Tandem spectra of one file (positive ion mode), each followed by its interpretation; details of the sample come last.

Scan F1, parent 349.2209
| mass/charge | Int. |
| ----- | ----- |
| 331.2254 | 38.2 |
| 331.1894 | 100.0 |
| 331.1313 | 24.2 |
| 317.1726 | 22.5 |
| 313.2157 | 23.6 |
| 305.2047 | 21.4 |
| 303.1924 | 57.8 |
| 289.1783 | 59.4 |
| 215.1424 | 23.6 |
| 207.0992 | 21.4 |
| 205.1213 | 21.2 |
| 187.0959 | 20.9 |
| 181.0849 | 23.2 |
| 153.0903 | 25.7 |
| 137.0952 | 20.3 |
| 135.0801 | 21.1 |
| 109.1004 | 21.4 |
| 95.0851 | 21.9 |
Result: Ion formula probably C17H33O7+. This ion alone may not settle the call. Retention 492 s.

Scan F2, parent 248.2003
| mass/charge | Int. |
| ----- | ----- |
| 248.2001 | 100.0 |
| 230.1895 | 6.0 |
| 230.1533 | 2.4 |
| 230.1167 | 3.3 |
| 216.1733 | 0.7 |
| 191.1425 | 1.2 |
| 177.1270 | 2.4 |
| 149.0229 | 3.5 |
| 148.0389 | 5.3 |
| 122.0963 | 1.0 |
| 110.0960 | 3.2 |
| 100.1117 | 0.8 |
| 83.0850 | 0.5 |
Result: Likely formula C16H25NO ([M+H]+, ion C16H26NO+). Retention 324 s.
Peak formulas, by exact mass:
83.0850 C6H11+
100.1117 C6H14N+
110.0960 C7H12N+
122.0963 C8H12N+
177.1270 C12H17O+ (C4H9N lost)
191.1425 C13H19O+ (C3H7N lost)
216.1733 C15H22N+ (CH4O lost)
230.1895 C16H24N+ (H2O lost)
248.2001 C16H26NO+ precursor
Possible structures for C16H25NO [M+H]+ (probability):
12-epi-lycopodine, CC1CC2CC(=O)C3CCCN4CCCC2C34C1 (0.34)
not listed (0.66)

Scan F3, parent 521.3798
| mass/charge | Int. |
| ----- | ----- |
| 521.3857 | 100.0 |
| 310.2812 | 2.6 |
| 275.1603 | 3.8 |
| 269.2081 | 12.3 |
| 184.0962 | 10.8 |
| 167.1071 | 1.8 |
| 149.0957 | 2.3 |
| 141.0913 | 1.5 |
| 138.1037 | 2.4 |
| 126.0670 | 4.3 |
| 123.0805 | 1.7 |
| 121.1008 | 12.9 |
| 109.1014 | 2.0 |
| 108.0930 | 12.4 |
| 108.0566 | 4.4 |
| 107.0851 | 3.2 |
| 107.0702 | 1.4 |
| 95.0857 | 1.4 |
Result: Low-mass fragments fit 149.0957 C10H13O+, 123.0805 C8H11O+, 121.1008 C9H13+, 107.0851 C8H11+, 107.0702 C4H11O3+, 95.0857 C7H11+. Retention 652 s.

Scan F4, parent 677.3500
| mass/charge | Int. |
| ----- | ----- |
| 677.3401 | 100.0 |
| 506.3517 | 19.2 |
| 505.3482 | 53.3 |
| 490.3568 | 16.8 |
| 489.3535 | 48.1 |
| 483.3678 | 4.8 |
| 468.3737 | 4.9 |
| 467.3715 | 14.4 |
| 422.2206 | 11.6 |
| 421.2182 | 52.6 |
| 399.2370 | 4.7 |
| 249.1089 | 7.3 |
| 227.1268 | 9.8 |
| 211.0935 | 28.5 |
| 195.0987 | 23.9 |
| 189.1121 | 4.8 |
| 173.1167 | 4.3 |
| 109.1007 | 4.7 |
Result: Low-mass fragments fit 173.1167 C9H17O3+, 109.1007 C8H13+. Retention 679 s.

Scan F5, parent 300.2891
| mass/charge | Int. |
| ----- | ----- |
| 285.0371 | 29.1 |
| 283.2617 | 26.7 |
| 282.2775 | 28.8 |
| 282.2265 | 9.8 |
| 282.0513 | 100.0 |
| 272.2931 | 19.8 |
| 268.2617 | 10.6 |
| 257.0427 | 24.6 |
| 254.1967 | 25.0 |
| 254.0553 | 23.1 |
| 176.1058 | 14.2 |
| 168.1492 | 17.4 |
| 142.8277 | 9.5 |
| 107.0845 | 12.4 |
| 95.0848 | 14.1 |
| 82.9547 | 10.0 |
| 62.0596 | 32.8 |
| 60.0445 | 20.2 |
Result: Ion formula C18H38NO2+; adduct and structure open. Retention 614 s.

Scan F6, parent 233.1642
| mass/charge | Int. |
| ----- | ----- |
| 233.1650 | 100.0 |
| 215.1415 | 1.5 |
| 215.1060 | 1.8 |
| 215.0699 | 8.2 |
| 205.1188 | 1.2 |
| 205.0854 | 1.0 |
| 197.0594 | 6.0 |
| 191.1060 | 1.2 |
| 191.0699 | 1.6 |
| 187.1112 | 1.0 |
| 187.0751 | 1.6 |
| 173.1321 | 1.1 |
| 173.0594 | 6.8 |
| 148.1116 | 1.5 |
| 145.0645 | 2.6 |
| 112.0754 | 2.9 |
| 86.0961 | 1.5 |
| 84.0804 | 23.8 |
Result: Ion formula probably C14H21N2O+. Retention 340 s.
Peak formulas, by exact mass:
84.0804 C5H10N+
86.0961 C5H12N+
112.0754 C6H10NO+
145.0645 C10H9O+ (C4H12N2 lost)
148.1116 C10H14N+ (C4H7NO lost)
173.1321 C13H17+ (CH4N2O lost)
187.1112 C13H15O+ (CH6N2 lost)
233.1650 C14H21N2O+ precursor

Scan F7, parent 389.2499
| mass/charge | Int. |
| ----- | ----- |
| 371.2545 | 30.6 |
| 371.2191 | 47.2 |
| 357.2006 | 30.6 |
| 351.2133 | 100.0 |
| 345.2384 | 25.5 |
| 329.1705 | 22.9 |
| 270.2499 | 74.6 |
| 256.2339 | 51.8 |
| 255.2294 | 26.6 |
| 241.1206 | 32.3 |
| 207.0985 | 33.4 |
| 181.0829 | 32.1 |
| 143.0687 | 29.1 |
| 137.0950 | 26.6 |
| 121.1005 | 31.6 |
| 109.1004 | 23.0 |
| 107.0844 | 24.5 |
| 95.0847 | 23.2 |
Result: Ion formula probably C18H38NaO7+. This ion alone may not settle the call. Retention 538 s.

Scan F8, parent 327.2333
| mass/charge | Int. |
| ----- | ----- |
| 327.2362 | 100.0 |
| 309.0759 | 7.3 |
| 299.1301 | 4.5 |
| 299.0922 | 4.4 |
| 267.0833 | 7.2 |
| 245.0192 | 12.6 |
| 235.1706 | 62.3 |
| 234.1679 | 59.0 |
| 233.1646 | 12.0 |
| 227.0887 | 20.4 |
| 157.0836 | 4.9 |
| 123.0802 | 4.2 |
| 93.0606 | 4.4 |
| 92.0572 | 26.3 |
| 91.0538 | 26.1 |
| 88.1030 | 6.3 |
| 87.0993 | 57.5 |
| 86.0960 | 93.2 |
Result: Low-mass fragments fit 91.0538 C7H7+, 86.0960 C5H12N+. Retention 343 s.

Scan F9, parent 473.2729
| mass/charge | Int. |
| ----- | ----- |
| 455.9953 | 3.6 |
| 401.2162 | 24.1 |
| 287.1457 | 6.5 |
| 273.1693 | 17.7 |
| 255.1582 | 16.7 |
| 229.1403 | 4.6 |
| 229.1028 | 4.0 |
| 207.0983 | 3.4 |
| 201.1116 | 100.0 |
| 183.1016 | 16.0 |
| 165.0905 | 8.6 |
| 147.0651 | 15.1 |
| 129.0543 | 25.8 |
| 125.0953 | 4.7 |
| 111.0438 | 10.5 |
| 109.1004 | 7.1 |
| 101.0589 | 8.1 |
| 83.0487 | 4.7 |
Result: Low-mass fragments fit 147.0651 C6H11O4+, 129.0543 C6H9O3+, 111.0438 C6H7O2+, 109.1004 C8H13+, 101.0589 C5H9O2+. Retention 461 s.

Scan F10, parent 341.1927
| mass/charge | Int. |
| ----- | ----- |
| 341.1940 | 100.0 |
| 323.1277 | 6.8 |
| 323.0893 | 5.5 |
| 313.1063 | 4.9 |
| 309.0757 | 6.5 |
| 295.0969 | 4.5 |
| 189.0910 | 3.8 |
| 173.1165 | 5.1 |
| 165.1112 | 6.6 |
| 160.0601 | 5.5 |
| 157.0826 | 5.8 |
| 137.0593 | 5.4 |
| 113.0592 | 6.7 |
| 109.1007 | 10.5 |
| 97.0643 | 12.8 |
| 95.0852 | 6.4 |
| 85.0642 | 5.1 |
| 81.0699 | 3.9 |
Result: Low-mass fragments fit 173.1165 C9H17O3+, 137.0593 C8H9O2+, 113.0592 C6H9O2+, 109.1007 C8H13+, 97.0643 C6H9O+, 95.0852 C7H11+, 85.0642 C5H9O+, 81.0699 C6H9+. Retention 394 s.

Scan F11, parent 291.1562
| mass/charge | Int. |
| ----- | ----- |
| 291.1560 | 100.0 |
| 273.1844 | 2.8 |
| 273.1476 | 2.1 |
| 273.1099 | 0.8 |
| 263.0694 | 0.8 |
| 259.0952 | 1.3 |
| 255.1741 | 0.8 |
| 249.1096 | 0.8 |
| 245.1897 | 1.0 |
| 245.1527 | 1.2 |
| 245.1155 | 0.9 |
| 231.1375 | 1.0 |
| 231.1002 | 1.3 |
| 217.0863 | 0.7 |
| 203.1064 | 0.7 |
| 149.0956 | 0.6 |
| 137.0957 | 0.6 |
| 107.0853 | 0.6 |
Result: Mass differences fit C3H6 to 249.1096. Low-mass fragments fit 149.0956 C10H13O+, 137.0957 C9H13O+, 107.0853 C8H11+. Retention 404 s.

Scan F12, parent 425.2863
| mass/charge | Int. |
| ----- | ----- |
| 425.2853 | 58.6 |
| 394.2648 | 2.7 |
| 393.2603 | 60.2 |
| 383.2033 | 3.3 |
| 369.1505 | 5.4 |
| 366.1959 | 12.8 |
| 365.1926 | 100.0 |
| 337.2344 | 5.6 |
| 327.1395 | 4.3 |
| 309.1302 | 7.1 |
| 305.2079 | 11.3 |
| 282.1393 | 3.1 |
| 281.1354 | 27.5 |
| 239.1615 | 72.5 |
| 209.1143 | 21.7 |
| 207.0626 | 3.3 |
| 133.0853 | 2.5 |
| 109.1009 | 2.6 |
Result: Likely formula C22H42O6 ([M+Na]+, ion C22H42NaO6+). Retention 604 s.
Peak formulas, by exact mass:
209.1143 C10H18NaO3+
239.1615 C12H24NaO3+
281.1354 C13H22NaO5+
305.2079 C17H30NaO3+
337.2344 C18H34NaO4+ (C4H8O2 lost)
393.2603 C21H38NaO5+ (CH4O lost)
425.2853 C22H42NaO6+ precursor

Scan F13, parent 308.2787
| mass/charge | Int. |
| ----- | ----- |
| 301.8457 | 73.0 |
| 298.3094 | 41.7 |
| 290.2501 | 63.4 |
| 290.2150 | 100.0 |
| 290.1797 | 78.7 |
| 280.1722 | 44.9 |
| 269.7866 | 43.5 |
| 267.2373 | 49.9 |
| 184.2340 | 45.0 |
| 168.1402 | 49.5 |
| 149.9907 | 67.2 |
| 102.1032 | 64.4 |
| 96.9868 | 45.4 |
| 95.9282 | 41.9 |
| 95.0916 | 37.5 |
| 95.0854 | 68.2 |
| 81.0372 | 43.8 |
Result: Ion formula C16H38NO4+; adduct and structure open. This ion alone may not settle the call. Retention 566 s.

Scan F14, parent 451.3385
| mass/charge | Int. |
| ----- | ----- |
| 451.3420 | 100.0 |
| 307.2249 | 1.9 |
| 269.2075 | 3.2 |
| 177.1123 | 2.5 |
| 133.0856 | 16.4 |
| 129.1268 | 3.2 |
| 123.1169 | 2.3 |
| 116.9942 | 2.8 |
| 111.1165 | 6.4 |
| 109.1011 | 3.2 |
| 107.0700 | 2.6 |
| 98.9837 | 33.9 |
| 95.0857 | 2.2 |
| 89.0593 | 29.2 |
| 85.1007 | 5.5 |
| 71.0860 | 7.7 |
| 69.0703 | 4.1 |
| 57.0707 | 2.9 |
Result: Tentative formulas, best first: C25H48NaO5+ (score 0.09, explains 73%). Low-mass fragments fit 133.0856 C6H13O3+, 129.1268 C8H17O+, 123.1169 C9H15+, 111.1165 C8H15+, 109.1011 C8H13+, 107.0700 C4H11O3+, 95.0857 C7H11+, 89.0593 C4H9O2+, 85.1007 C6H13+. Retention 649 s.

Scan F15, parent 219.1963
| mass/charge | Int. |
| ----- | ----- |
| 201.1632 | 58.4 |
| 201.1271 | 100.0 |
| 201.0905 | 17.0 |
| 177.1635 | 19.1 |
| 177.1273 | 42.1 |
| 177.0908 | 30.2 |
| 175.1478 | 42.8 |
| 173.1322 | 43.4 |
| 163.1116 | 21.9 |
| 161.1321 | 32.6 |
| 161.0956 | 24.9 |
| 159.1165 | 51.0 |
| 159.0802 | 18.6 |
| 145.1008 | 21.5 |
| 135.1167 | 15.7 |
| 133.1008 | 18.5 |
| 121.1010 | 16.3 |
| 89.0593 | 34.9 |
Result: Low-mass fragments fit 161.1321 C12H17+, 89.0593 C4H9O2+. Retention 536 s.

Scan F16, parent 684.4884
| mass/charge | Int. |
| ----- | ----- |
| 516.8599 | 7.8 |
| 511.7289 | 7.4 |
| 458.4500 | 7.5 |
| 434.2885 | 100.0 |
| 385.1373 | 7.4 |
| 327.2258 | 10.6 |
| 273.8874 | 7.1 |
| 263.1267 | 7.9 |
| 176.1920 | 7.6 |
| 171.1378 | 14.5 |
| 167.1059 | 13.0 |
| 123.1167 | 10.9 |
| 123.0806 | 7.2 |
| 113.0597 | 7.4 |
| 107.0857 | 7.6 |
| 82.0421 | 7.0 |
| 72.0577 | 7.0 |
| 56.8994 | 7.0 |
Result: Low-mass fragments fit 171.1378 C10H19O2+, 123.1167 C9H15+, 113.0597 C6H9O2+, 107.0857 C8H11+. Retention 618 s.

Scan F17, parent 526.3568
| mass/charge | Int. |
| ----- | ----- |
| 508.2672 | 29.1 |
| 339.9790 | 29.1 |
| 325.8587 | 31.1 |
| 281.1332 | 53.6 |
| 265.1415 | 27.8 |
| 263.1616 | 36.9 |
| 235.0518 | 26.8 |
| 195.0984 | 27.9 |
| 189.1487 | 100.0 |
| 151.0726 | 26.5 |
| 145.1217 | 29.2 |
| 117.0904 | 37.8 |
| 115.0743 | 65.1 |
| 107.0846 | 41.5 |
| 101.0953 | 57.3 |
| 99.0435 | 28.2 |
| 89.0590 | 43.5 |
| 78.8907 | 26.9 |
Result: Low-mass fragments fit 145.1217 C8H17O2+, 117.0904 C6H13O2+, 107.0846 C8H11+, 101.0953 C6H13O+, 99.0435 C5H7O2+, 89.0590 C4H9O2+. Retention 552 s.

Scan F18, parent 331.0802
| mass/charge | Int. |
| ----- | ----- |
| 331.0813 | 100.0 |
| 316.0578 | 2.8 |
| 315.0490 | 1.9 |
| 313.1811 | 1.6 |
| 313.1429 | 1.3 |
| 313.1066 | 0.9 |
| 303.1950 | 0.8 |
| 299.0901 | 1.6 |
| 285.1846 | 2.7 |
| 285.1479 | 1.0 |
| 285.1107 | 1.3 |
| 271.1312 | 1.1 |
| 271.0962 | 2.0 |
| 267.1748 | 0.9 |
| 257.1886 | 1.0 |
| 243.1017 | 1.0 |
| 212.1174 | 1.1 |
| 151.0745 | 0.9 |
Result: Ion formula probably C17H15O7+. Retention 378 s.

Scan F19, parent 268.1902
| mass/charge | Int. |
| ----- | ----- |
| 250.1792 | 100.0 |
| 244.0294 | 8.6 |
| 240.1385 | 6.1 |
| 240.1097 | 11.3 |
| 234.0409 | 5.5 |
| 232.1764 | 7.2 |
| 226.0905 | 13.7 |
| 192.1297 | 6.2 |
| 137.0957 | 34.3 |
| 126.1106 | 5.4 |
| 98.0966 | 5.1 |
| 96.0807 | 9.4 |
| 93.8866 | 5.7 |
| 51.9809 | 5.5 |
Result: Ion formula probably C15H26NO3+. This ion alone may not settle the call. Retention 415 s.
Peak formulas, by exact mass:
137.0957 C9H13O+
250.1792 C15H24NO2+ (H2O lost)

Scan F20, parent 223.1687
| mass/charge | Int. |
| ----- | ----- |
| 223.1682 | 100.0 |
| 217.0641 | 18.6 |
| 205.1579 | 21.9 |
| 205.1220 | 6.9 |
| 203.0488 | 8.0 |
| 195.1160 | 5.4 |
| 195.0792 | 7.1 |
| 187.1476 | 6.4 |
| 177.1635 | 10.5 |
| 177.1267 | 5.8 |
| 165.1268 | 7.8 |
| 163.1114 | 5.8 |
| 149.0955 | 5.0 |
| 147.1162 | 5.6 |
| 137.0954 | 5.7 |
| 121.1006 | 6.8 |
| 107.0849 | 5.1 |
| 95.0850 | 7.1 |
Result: Likely formula C14H22O2 ([M+H]+, ion C14H23O2+). Retention 490 s.
Peak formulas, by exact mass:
95.0850 C7H11+
107.0849 C8H11+
121.1006 C9H13+
137.0954 C9H13O+ (C5H10O lost)
147.1162 C11H15+ (C3H8O2 lost)
149.0955 C10H13O+ (C4H10O lost)
163.1114 C11H15O+ (C3H8O lost)
165.1268 C11H17O+ (C3H6O lost)
177.1267 C12H17O+ (C2H6O lost)
177.1635 C13H21+ (CH2O2 lost)
187.1476 C14H19+ (2 H2O lost)
205.1579 C14H21O+ (H2O lost)
223.1682 C14H23O2+ precursor
Possible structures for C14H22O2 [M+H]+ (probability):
Kobusone, CC1(C)CC2C(=O)CCC3OC3(C)CCC21 (0.11)
not listed (0.89)

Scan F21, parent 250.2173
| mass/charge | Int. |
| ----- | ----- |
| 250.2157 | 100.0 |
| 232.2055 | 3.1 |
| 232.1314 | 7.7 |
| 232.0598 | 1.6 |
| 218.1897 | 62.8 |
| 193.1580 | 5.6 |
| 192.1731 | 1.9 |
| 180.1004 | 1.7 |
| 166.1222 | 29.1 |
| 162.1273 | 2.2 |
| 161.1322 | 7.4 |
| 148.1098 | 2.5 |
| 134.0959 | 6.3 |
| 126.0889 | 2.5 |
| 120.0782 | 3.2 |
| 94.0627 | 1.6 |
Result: Low-mass fragments fit 166.1222 C10H16NO+, 161.1322 C12H17+, 134.0959 C9H12N+. Retention 378 s.

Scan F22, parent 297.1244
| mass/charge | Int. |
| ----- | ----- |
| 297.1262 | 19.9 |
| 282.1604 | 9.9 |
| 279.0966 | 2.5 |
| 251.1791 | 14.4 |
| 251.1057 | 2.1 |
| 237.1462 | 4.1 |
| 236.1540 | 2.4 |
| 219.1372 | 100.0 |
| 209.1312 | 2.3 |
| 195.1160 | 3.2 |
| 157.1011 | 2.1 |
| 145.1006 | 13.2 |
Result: Tentative formulas, best first: C16H22ClO3+ (score 0.18, explains 45%). Low-mass fragments fit 145.1006 C11H13+. Retention 395 s.

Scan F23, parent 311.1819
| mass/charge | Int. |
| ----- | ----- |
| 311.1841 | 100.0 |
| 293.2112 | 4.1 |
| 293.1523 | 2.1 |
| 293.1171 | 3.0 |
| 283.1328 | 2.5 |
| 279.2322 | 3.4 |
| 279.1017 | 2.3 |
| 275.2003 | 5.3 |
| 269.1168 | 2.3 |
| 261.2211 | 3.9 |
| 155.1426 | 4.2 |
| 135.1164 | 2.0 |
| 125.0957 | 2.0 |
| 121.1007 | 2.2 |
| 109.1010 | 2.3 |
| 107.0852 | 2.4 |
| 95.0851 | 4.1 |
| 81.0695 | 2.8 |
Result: Low-mass fragments fit 155.1426 C10H19O+, 135.1164 C10H15+, 125.0957 C8H13O+, 121.1007 C9H13+, 109.1010 C8H13+, 107.0852 C8H11+, 95.0851 C7H11+, 81.0695 C6H9+. Retention 506 s.

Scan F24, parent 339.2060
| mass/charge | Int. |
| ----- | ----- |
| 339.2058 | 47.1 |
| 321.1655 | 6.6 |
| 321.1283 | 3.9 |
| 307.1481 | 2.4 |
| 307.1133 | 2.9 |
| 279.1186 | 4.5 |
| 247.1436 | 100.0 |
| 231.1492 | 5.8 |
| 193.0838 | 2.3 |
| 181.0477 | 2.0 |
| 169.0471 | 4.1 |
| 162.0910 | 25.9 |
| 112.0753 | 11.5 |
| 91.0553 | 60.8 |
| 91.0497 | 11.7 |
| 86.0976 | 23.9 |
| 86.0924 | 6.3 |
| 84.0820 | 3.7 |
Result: Likely formula C21H26N2O2 ([M+H]+, ion C21H27N2O2+). Retention 300 s.
Peak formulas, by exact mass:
91.0497 C2H7N2O2+
112.0753 C6H10NO+
162.0910 C10H12NO+
231.1492 C14H19N2O+
247.1436 C14H19N2O2+ (C7H8 lost)
339.2058 C21H27N2O2+ precursor

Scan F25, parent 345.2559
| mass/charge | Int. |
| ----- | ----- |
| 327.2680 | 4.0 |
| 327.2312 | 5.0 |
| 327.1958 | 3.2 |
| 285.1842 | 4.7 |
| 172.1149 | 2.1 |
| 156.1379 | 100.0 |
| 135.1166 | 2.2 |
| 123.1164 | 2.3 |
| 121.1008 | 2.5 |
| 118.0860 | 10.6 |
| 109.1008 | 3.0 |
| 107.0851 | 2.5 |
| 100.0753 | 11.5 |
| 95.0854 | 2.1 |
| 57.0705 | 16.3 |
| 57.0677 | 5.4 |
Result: Low-mass fragments fit 156.1379 C9H18NO+, 118.0860 C5H12NO2+, 100.0753 C5H10NO+. Retention 625 s.

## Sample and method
Source given for the study: environmental samples
MS platform: LTQ Orbitrap Elite
This injection: method: LC-MS/MS positive mode, LTQ Orbitrap Elite; latitude and longitude as deposited: 32.63 N, 117.14 W; material: aerosol; setting: coastal air
Project: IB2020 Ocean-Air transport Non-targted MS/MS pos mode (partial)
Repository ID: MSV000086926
